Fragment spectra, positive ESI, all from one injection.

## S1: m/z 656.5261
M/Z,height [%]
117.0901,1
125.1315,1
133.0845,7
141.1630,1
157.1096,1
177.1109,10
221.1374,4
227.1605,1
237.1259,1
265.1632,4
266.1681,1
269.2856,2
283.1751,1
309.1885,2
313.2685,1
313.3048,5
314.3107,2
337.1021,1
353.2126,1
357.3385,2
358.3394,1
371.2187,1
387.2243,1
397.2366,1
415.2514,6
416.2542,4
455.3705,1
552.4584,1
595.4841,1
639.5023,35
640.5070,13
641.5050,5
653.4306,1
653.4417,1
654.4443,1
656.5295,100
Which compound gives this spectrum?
Ion formula probably C34H74NO10+. This ion alone may not settle the call. Confidence 0.73. Elutes at 7.9 min.
Peak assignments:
  265.1632 C12H25O6+
  283.1751 C12H27O7+
  309.1885 C14H29O7+
  313.3048 C20H41O2+
  415.2514 C18H39O10+
  639.5023 C34H71O10+ loss of NH3
  656.5295 precursor

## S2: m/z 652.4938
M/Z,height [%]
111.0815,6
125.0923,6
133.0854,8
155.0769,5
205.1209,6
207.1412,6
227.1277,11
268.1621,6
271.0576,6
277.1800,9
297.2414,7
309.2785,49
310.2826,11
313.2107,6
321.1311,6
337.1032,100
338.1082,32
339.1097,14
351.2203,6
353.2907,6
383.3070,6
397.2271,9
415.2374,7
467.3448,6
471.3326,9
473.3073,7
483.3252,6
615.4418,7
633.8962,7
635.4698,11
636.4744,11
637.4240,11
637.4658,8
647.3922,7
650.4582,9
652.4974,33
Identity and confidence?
The ion is C34H70NO10+. A better scan would help confirm this. Elutes at 7.7 min.

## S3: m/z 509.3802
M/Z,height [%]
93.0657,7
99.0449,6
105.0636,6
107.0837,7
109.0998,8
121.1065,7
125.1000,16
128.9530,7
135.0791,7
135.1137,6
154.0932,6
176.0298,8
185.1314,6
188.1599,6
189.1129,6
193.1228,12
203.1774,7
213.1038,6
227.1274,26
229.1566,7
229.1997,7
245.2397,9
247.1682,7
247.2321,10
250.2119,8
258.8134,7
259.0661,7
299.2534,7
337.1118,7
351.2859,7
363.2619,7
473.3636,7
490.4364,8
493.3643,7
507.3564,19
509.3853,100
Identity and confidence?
Ion formula probably C30H53O6+. A better scan would help confirm this. Elutes at 7.9 min.

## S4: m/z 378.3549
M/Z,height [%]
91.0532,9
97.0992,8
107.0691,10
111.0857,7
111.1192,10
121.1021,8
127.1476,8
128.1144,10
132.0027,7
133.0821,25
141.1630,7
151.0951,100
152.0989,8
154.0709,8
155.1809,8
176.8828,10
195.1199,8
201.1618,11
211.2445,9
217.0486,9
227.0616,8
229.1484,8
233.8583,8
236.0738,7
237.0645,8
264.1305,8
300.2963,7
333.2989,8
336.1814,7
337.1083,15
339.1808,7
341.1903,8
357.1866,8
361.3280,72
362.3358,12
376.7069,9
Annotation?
Ion C21H48NO4+, likely [M+NH4]+ of C21H44O4; structure open. A better scan would help confirm this. Confidence 0.87. Elutes at 7.7 min.
Ranked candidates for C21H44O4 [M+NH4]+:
  2-[2-(2-pentadecoxyethoxy)ethoxy]ethanol, CCCCCCCCCCCCCCCOCCOCCOCCO, p=19%
  CC(C)CCCCCCCCCCCCOCCOCCOCCO (in silico), p=3%
  not listed, p=78%
Peak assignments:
  91.0532 C7H7+
  97.0992 C7H13+
  107.0691 C4H11O3+
  121.1021 C9H13+
  127.1476 C9H19+
  141.1630 C10H21+
  151.0951 C6H15O4+
  333.2989 C19H41O4+ loss of C2H7N
  361.3280 C21H45O4+ loss of NH3

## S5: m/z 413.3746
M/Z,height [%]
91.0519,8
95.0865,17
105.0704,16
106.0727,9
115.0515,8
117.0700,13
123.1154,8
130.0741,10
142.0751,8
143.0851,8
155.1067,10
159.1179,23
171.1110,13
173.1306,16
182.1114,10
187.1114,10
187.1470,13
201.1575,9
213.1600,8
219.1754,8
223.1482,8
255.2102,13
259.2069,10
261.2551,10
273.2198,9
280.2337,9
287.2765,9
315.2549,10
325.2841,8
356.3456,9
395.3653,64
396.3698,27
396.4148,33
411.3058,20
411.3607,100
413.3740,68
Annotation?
Ion formula probably C29H49O+. A better scan would help confirm this. Confidence 0.89. Elutes at 7.9 min.
Peak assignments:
  91.0519 C7H7+
  95.0865 C7H11+
  105.0704 C8H9+
  117.0700 C9H9+
  123.1154 C9H15+
  143.0851 C11H11+
  173.1306 C13H17+
  187.1114 C13H15O+
  187.1470 C14H19+
  219.1754 C15H23O+ loss of C14H26
  255.2102 C19H27+ loss of C10H22O
  259.2069 C18H27O+ loss of C11H22
  261.2551 C19H33+ loss of C10H16O
  273.2198 C19H29O+ loss of C10H20
  325.2841 C24H37+ loss of C5H12O
  395.3653 C29H47+ loss of H2O
  413.3740 precursor

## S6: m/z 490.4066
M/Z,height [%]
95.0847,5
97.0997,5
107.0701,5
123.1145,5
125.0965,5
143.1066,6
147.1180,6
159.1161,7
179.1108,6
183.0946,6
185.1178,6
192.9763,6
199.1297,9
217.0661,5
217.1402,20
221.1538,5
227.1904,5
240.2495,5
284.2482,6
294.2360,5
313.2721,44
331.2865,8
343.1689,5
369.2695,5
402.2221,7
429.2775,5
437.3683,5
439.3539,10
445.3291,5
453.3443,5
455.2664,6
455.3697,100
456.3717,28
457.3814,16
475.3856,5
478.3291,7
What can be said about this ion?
Ion formula probably C27H56NO6+. Elutes at 7.9 min.
Peak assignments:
  95.0847 C7H11+
  97.0997 C7H13+
  107.0701 C4H11O3+
  123.1145 C9H15+
  125.0965 C8H13O+
  143.1066 C8H15O2+
  159.1161 C12H15+
  185.1178 C10H17O3+
  199.1297 C11H19O3+
  217.1402 C11H21O4+
  221.1538 C14H21O2+
  313.2721 C19H37O3+ loss of C8H19NO3
  455.3697 C27H51O5+ loss of H2O + NH3

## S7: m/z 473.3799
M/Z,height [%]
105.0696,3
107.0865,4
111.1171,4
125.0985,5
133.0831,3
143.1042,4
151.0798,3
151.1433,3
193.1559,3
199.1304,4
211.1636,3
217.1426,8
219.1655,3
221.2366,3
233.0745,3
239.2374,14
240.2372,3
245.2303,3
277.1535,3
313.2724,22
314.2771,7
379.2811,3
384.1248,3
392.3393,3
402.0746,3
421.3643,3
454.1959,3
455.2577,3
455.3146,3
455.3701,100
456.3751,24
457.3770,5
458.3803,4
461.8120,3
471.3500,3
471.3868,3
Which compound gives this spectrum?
Ion formula probably C27H53O6+. Elutes at 7.9 min.
Peak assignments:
  199.1304 C11H19O3+
  217.1426 C11H21O4+
  239.2374 C16H31O+
  313.2724 C19H37O3+ loss of C8H16O3
  455.3701 C27H51O5+ loss of H2O

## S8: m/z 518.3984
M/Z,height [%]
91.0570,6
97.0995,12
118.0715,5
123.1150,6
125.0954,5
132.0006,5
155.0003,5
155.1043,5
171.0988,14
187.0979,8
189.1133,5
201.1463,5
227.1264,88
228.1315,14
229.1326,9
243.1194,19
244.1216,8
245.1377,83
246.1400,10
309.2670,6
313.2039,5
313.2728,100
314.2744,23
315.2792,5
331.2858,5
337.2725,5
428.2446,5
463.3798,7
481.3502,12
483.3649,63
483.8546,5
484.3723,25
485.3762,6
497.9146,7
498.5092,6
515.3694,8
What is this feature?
Ion formula probably C28H56NO7+. Elutes at 7.8 min.
Peak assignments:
  97.0995 C7H13+
  123.1150 C9H15+
  125.0954 C8H13O+
  155.1043 C9H15O2+
  171.0988 C9H15O3+
  201.1463 C11H21O3+
  227.1264 C12H19O4+
  243.1194 C12H19O5+
  245.1377 C12H21O5+
  313.2728 C19H37O3+
  331.2858 C19H39O4+ loss of C9H17NO3
  483.3649 C28H51O6+ loss of H2O + NH3

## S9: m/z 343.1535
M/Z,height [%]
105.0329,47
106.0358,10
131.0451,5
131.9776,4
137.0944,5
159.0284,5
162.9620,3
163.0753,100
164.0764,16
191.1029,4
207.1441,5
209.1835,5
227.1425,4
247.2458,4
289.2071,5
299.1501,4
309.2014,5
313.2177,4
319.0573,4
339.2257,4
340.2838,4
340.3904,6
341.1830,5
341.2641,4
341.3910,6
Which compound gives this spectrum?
Ion formula probably C20H23O5+. A better scan would help confirm this. Confidence 0.72. Elutes at 7.8 min.
Ranked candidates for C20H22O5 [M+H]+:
  Di(propylene glycol) dibenzoate, CC(COCC(C)OC(=O)c1ccccc1)OC(=O)c1ccccc1, p=19%
  2-(2-benzoyloxypropoxy)propyl benzoate, CC(COC(=O)c1ccccc1)OCC(C)OC(=O)c1ccccc1, p=11%
  3-(3-benzoyloxypropoxy)propyl benzoate, O=C(OCCCOCCCOC(=O)c1ccccc1)c1ccccc1, p=6%
  not listed, p=64%
Peak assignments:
  105.0329 C7H5O+
  137.0944 C9H13O+
  159.0284 C6H7O5+ loss of C14H16
  163.0753 C10H11O2+ loss of C10H12O3
  227.1425 C16H19O+ loss of C4H4O4

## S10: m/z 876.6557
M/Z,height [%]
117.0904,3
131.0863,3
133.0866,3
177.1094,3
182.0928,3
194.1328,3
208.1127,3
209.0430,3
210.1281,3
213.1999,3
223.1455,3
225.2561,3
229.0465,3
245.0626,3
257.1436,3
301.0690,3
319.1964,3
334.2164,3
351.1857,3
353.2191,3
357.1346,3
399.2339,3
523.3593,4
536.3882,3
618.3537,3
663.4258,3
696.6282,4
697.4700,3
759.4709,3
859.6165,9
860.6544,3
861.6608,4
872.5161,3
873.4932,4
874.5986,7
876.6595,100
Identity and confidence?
The ion is C44H94NO15+. A better scan would help confirm this. Elutes at 7.8 min.

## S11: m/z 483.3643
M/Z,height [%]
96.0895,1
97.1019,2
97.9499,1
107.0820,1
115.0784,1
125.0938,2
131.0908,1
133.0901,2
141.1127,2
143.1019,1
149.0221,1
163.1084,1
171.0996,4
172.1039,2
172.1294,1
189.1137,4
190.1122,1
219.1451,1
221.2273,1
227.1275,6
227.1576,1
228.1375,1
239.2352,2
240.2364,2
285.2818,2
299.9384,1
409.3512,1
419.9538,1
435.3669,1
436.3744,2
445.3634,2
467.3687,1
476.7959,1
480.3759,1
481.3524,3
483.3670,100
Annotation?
Ion formula probably C28H51O6+. Possibly formed in the source. Elutes at 7.8 min.

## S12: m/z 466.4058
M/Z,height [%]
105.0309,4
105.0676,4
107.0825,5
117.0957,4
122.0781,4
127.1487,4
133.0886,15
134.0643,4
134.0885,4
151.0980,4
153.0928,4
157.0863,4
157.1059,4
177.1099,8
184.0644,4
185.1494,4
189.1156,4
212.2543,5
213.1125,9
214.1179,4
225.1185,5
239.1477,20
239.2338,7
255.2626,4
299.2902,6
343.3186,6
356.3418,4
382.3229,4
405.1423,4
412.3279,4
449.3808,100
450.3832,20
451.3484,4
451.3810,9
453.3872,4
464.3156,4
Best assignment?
Ion C25H56NO6+, likely [M+NH4]+ of C25H52O6; structure open. Confidence 0.74. Elutes at 7.7 min.
Ranked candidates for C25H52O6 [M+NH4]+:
  CCCCCCCCCCCCCCCOCCOCCOCCOCCOCCO, p=48%
  CC(C)CCCC(C)CCCC(C)CCOCCOCCOCCOCCOCCO, p=4%
  not listed, p=48%
Peak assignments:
  105.0676 C8H9+
  127.1487 C9H19+
  157.0863 C8H13O3+
  239.1477 C10H23O6+
  239.2338 C16H31O+
  449.3808 C25H53O6+ loss of NH3

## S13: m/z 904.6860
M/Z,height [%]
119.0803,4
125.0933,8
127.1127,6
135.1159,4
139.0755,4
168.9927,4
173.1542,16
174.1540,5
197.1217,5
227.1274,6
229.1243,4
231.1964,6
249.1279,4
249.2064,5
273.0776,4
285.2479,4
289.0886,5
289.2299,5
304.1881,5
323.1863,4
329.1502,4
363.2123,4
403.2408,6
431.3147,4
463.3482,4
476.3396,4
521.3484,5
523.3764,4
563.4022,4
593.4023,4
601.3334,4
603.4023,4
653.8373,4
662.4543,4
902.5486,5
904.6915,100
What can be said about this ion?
Ion formula probably C46H98NO15+. This ion alone may not settle the call. Elutes at 7.9 min.

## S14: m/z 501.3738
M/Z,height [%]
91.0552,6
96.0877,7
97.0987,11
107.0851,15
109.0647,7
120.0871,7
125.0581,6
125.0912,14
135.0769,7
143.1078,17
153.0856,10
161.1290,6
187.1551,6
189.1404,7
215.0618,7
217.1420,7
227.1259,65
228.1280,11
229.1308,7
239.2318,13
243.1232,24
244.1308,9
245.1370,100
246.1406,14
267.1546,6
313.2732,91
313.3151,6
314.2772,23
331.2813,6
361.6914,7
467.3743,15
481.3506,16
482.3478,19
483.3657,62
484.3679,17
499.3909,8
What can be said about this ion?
Ion formula probably C28H53O7+. Elutes at 7.8 min.
Peak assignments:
  91.0552 C7H7+
  107.0851 C8H11+
  109.0647 C7H9O+
  125.0581 C7H9O2+
  217.1420 C11H21O4+
  227.1259 C12H19O4+
  243.1232 C12H19O5+
  245.1370 C12H21O5+
  267.1546 C15H23O4+
  313.2732 C19H37O3+ loss of C9H16O4
  331.2813 C19H39O4+ loss of C9H14O3
  483.3657 C28H51O6+ loss of H2O

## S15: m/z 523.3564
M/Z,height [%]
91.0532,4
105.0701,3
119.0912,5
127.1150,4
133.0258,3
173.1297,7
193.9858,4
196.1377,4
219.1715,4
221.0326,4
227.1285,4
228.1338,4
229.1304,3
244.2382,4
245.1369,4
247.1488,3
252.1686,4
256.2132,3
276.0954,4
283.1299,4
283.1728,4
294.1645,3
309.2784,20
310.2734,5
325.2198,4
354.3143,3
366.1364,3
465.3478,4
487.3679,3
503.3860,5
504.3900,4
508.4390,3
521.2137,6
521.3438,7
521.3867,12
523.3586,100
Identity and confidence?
Ion formula probably C28H52NaO7+. Elutes at 7.8 min.
Peak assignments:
  105.0701 C8H9+
  227.1285 C12H19O4+
  247.1488 C19H19+
  283.1728 C12H27O7+
  309.2784 C20H37O2+
  325.2198 C15H33O7+ loss of C13H19Na
  465.3478 C26H50NaO5+ loss of C2H2O2
  523.3586 precursor

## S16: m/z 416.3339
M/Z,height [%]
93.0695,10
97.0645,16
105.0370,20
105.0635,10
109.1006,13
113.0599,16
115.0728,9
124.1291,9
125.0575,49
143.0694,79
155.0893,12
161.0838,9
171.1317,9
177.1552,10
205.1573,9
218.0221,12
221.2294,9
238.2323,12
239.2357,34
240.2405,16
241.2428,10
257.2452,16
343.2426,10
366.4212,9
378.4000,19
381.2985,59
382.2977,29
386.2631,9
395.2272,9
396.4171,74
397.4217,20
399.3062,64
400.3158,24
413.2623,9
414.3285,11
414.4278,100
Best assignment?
Ion formula probably C23H46NO5+. A better scan would help confirm this. Confidence 0.69. Elutes at 7.8 min.
Peak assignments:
  93.0695 C7H9+
  97.0645 C6H9O+
  109.1006 C8H13+
  113.0599 C6H9O2+
  125.0575 C7H9O2+
  143.0694 C7H11O3+
  205.1573 C14H21O+
  239.2357 C16H31O+ loss of C7H15NO4
  257.2452 C16H33O2+ loss of C7H13NO3
  343.2426 C19H35O5+ loss of C4H11N
  381.2985 C23H41O4+ loss of H2O + NH3
  399.3062 C23H43O5+ loss of NH3

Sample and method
Sample origin: Homo sapiens
Acquired on: maXis
Preparation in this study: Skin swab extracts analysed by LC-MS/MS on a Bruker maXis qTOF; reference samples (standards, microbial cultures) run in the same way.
This injection: material: skin swab
Title: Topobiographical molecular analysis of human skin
